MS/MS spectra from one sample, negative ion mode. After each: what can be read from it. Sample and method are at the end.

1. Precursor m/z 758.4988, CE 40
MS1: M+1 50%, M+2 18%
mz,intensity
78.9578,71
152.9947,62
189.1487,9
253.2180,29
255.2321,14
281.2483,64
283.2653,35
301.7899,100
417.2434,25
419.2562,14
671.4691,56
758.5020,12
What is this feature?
The ion is C40H73NO10P-. RT 281 s.

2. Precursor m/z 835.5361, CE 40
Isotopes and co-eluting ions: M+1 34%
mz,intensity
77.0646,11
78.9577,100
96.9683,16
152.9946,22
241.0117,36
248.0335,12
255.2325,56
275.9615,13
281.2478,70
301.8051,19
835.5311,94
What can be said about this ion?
Tentative composition C46H77NO10P-. What was isolated is the M+1 isotope of that ion. RT 282 s.

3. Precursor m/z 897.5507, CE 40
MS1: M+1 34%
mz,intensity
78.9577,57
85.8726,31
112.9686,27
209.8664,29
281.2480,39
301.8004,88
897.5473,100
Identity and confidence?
The ion is C48H82O13P-. This scan alone may not settle the call. RT 282 s.

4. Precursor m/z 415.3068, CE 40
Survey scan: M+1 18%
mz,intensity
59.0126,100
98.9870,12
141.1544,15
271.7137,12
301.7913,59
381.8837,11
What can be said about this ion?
Tentative composition C23H43O6-. This scan alone may not settle the call. Some main peaks are unassigned, so the spectrum may be mixed. RT 282 s.

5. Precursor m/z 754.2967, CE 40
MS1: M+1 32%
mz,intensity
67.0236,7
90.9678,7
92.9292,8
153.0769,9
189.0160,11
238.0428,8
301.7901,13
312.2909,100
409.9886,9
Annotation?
Formula: undetermined. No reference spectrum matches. RT 282 s.

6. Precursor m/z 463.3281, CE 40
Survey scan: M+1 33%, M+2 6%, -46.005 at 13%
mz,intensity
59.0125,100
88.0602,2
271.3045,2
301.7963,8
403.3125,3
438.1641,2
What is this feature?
Tentative composition C24H47O8-. This scan alone may not settle the call. RT 285 s.

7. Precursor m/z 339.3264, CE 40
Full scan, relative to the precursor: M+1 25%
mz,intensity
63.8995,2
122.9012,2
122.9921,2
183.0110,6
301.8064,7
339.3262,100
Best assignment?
Tentative composition C22H43O2-. This scan alone may not settle the call. RT 287 s.

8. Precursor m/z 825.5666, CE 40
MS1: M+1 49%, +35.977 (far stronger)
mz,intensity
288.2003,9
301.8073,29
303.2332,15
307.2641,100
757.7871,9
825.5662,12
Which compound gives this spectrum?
Tentative composition C46H82O10P-. RT 288 s.
Peaks: 303.2332 C20H31O2-; 307.2641 C20H35O2-; 825.5662 precursor

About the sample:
Species: Homo sapiens; Rickettsia parkeri
MS platform: Thermo Q Exactive HF hybrid Orbitrap
Material: A549 cells
Time: 4 days
Treatment: Rickettsia parkeri infection
Strain: A549
Title: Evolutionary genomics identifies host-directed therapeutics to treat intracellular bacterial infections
